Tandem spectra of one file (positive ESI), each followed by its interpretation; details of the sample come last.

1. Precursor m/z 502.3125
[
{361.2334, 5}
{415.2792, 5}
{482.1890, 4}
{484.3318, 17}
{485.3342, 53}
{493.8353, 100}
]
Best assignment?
Ion formula probably C29H44NO6+. A better scan would help confirm this. Much of the strong signal is not assigned to this ion. Retention time: 12.3 min.

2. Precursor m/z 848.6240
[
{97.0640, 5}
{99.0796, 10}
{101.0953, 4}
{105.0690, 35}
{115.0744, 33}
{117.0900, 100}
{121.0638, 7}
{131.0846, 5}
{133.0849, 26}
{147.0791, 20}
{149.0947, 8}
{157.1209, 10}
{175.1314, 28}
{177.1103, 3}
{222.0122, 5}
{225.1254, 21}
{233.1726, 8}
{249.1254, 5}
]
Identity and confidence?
[M+NH4]+ of C42H86O15, probably CC(O)COC(C)COC(C)COC(C)COC(C)COC(C)COC(C)COC(C)COC(C)COC(C)COC(C)COC(C)COC(C)COC(C)CO. Likely class: Organooxygen compounds. (p = 0.73). Retention time: 12.6 min.
Chance of each structure for C42H86O15 [M+NH4]+: CC(O)COC(C)COC(C)COC(C)COC(C)COC(C)COC(C)COC(C)COC(C)COC(C)COC(C)COC(C)COC(C)COC(C)CO, p=0.73; OCCCOCCCOCCCOCCCOCCCOCCCOCCCOCCCOCCCOCCCOCCCOCCCOCCCOCCCO, p=0.05; something else, p=0.22
Peak assignments: 97.0640 = C6H9O+; 99.0796 = C6H11O+; 101.0953 = C6H13O+; 105.0690 = C8H9+; 115.0744 = C6H11O2+; 117.0900 = C6H13O2+; 121.0638 = C8H9O+; 131.0846 = C10H11+; 133.0849 = C6H13O3+; 147.0791 = C10H11O+; 149.0947 = C10H13O+; 157.1209 = C9H17O2+; 175.1314 = C9H19O3+; 225.1254 = C16H17O+; 233.1726 = C12H25O4+; 249.1254 = C18H17O+

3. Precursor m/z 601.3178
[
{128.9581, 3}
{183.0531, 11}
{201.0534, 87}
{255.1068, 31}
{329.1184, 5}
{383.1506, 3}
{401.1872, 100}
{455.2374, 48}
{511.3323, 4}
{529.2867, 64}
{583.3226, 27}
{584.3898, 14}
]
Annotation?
Composition C30H49O12+; not identified further. A better scan would help confirm this. Much of the strong signal is not assigned to this ion. Retention time: 11.7 min.

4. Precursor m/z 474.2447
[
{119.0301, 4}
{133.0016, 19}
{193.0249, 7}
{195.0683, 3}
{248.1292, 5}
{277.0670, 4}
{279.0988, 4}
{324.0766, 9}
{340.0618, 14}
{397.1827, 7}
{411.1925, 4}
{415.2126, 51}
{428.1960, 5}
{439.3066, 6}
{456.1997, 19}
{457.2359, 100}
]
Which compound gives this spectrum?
Ion formula probably C26H36NO7+. A better scan would help confirm this. Much of the strong signal is not assigned to this ion. Retention time: 11.5 min.

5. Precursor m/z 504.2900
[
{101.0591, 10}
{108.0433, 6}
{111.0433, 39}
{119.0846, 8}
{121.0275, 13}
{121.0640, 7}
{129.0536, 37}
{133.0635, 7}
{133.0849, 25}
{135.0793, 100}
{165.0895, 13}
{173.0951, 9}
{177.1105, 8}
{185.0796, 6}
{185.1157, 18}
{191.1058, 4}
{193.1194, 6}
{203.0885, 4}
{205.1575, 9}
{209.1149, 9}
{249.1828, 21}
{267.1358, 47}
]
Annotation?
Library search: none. Formula candidates: C28H42NO7+, score 0.39. Fragments with one fitting formula: 135.0793 C9H11O+, 133.0849 C6H13O3+, 129.0536 C6H9O3+, 121.0640 C8H9O+, 119.0846 C9H11+, 111.0433 C6H7O2+, 108.0433 C6H6NO+, 101.0591 C5H9O2+. Possible markers: 133.0849 (polyethylene glycol unit). Retention time: 12.0 min.

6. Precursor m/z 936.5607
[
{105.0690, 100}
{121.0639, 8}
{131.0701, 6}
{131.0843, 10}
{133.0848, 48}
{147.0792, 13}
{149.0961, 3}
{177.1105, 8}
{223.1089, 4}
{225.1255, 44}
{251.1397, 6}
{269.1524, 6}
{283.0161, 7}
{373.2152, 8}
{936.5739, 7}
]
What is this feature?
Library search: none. No formula scored well. Fragments with one fitting formula: 133.0848 C6H13O3+, 131.0843 C10H11+, 121.0639 C8H9O+, 105.0690 C8H9+. Possible markers: 133.0848 (polyethylene glycol unit). Retention time: 12.5 min.

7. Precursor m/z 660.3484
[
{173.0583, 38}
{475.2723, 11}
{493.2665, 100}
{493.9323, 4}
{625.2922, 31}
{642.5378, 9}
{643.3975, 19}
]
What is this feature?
Composition C39H50NO8+; not identified further. A better scan would help confirm this. Retention time: 11.7 min.

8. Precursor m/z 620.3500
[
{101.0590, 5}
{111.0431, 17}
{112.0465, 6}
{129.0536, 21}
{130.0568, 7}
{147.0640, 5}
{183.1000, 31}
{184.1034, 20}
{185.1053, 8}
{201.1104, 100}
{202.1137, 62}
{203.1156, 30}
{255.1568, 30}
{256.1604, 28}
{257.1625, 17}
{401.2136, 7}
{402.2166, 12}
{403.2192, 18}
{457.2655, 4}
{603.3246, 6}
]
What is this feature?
[M+NH4]+ of C30H48O12; best candidate, uncertain: (AA-BD)3 cyclic, O=C1CCCCC(=O)OCCCCOC(=O)CCCCC(=O)OCCCCOC(=O)CCCCC(=O)OCCCCO1. The selected precursor is its M+2 isotope peak. (p = 0.70). Retention time: 11.7 min.

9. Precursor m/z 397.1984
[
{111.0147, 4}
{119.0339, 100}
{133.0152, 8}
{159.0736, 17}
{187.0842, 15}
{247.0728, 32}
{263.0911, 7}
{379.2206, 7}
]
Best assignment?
Ion formula probably C24H29O5+. A better scan would help confirm this. (p = 0.73). Retention time: 12.6 min.
Peak assignments: 119.0339 = C4H7O4+

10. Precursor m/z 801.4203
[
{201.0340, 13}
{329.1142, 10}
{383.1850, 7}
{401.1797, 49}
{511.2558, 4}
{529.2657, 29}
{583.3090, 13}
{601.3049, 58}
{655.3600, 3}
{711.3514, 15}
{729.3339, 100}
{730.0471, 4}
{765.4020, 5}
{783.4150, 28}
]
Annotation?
Ion formula probably C40H65O16+. A better scan would help confirm this. Retention time: 11.5 min.

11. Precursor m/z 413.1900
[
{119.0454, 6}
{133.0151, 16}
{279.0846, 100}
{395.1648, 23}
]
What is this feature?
Ion formula probably C22H30NaO6+. A better scan would help confirm this. (p = 0.69). Retention time: 12.6 min.
Peak assignments: 119.0454 = C6H8NaO+; 279.0846 = C14H15O6+ (C8H15Na lost)

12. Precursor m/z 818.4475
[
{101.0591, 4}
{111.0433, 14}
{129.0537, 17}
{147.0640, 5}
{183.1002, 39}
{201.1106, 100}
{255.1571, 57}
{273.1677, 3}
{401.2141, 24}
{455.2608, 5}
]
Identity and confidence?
Likely formula C40H64O16 ([M+NH4]+, ion C40H68NO16+). (p = 0.72). Retention time: 12.6 min.
Chance of each structure for C40H64O16 [M+NH4]+: O=C1CCCCC(=O)OCCCCOC(=O)CCCCC(=O)OCCCCOC(=O)CCCCC(=O)OCCCCOC(=O)CCCCC(=O)OCCCCO1, p=0.36; something else, p=0.64
Peak assignments: 111.0433 = C6H7O2+; 129.0537 = C6H9O3+; 147.0640 = C6H11O4+; 183.1002 = C10H15O3+; 201.1106 = C10H17O4+; 255.1571 = C14H23O4+; 401.2141 = C20H33O8+; 455.2608 = C24H39O8+

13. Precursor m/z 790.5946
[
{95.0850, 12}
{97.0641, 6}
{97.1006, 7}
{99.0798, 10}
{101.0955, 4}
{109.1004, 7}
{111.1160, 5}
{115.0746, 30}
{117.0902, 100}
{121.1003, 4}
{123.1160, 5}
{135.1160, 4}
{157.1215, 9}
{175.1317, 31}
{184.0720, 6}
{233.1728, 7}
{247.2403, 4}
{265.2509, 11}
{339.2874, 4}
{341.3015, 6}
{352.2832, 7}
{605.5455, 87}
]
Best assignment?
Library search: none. No formula scored well. Fragments with one fitting formula: 157.1215 C9H17O2+, 117.0902 C6H13O2+, 115.0746 C6H11O2+, 111.1160 C8H15+, 109.1004 C8H13+, 99.0798 C6H11O+, 97.1006 C7H13+, 97.0641 C6H9O+, 95.0850 C7H11+. Retention time: 12.1 min.

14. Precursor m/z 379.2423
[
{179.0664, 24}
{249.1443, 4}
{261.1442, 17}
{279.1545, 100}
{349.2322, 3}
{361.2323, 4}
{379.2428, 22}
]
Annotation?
Ion formula probably C20H36NaO5+. (p = 0.60). Retention time: 12.0 min.
Peak assignments: 179.0664 = C8H12NaO3+; 261.1442 = C14H22NaO3+ (C6H14O2 lost); 279.1545 = C14H24NaO4+ (C6H12O lost); 361.2323 = C20H34NaO4+ (H2O lost); 379.2428 = C20H36NaO5+ precursor

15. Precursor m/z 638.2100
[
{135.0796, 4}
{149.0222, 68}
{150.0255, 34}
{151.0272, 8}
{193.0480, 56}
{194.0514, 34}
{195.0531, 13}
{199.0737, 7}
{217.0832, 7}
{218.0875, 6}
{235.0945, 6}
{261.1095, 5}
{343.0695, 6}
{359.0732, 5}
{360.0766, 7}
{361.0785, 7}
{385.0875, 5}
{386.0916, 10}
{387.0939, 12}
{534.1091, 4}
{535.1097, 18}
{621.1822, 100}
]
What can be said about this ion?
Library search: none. Formula candidates: C29H34F2N3O11+, score 0.13; C35H32N3O9+, score 0.08. Retention time: 12.3 min.

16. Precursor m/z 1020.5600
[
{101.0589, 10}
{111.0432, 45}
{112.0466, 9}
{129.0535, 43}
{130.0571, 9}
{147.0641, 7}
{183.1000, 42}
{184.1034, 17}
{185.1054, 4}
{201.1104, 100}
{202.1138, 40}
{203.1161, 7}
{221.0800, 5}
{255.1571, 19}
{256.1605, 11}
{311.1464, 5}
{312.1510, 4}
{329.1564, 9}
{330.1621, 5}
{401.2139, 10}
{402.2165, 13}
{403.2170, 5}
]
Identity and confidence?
Ion formula probably C50H84NO20+. The selected precursor is its M+2 isotope peak. (p = 0.55). Retention time: 12.1 min.

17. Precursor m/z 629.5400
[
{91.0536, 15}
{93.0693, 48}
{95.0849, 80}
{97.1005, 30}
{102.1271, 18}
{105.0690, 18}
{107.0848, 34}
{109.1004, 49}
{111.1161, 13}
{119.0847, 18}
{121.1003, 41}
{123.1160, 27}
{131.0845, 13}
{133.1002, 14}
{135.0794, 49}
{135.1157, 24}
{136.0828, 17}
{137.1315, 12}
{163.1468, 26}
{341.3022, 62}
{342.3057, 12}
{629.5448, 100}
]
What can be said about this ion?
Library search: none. Formula candidates: C36H73N2O6+, score 0.55. If C36H73N2O6+: main product ions: 341.3022 C21H41O3+, 163.1468 C12H19+, 137.1315 C10H17+, 135.1157 C10H15+, 135.0794 C9H11O+, 133.1002 C10H13+, 131.0845 C10H11+, 123.1160 C9H15+, 121.1003 C9H13+, 119.0847 C9H11+, 111.1161 C8H15+, 109.1004 C8H13+, 107.0848 C8H11+, 105.0690 C8H9+, 102.1271 C6H16N+, 97.1005 C7H13+, 95.0849 C7H11+, 93.0693 C7H9+, 91.0536 C7H7+. Retention time: 12.0 min.

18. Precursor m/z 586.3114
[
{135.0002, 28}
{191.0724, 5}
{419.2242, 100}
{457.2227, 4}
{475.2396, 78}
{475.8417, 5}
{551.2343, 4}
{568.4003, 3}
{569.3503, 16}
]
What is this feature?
Composition C36H44NO6+; not identified further. A better scan would help confirm this. Retention time: 12.2 min.

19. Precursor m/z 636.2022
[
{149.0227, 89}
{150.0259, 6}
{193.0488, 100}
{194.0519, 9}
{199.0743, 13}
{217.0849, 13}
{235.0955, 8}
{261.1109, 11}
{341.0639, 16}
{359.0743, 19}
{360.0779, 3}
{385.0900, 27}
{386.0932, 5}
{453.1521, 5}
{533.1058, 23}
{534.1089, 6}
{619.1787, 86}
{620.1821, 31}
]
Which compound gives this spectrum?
Likely formula C33H30O12 ([M+NH4]+, ion C33H34NO12+). (p = 0.86). Retention time: 12.1 min.
Peak assignments: 149.0227 = C8H5O3+; 193.0488 = C10H9O4+; 199.0743 = C13H11O2+; 217.0849 = C13H13O3+; 235.0955 = C13H15O4+; 261.1109 = C15H17O4+; 341.0639 = C18H13O7+; 359.0743 = C18H15O8+; 385.0900 = C20H17O8+; 453.1521 = C25H25O8+ (C8H9NO4 lost)

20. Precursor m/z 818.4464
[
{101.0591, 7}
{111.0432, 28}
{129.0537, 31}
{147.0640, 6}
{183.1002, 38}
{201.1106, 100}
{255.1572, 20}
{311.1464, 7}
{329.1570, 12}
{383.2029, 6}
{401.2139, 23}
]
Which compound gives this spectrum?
Likely formula C40H64O16 ([M+NH4]+, ion C40H68NO16+). (p = 0.73). Retention time: 11.5 min.
Chance of each structure for C40H64O16 [M+NH4]+: O=C1CCCCC(=O)OCCCCOC(=O)CCCCC(=O)OCCCCOC(=O)CCCCC(=O)OCCCCOC(=O)CCCCC(=O)OCCCCO1, p=0.36; something else, p=0.64
Peak assignments: 101.0591 = C5H9O2+; 111.0432 = C6H7O2+; 129.0537 = C6H9O3+; 147.0640 = C6H11O4+; 183.1002 = C10H15O3+; 201.1106 = C10H17O4+; 255.1572 = C14H23O4+; 311.1464 = C16H23O6+; 329.1570 = C16H25O7+; 383.2029 = C20H31O7+; 401.2139 = C20H33O8+

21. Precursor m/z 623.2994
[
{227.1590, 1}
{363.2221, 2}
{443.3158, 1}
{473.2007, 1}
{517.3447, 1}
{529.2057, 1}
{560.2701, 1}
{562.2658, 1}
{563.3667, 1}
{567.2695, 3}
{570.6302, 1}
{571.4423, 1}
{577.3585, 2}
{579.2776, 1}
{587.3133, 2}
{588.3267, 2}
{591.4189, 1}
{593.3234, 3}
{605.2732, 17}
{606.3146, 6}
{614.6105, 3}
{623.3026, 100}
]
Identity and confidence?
Ion formula probably C30H48NaO12+. A better scan would help confirm this. Retention time: 11.7 min.

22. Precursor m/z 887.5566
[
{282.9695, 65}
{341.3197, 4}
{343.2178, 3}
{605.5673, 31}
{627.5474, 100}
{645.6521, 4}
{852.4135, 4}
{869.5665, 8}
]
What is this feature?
Likely formula C47H83O13P ([M+H]+, ion C47H84O13P+). Likely class: Glycerophospholipids. A better scan would help confirm this. (p = 0.78). Retention time: 11.6 min.
Peak assignments: 627.5474 = C45H71O+

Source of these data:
Source: Homo sapiens
Mass spectrometer: LTQ Orbitrap Velos
Preparation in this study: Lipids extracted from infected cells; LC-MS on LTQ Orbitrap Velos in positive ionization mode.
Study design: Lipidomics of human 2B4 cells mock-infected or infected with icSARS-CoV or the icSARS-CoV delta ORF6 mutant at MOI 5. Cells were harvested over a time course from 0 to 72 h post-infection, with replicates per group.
This injection: dose: MOI 5; treatment: mock infection; material: cells; strain: 2B4; method: lipidomics, positive ionization, LTQ Orbitrap Velos; time: 36 h post-infection
Data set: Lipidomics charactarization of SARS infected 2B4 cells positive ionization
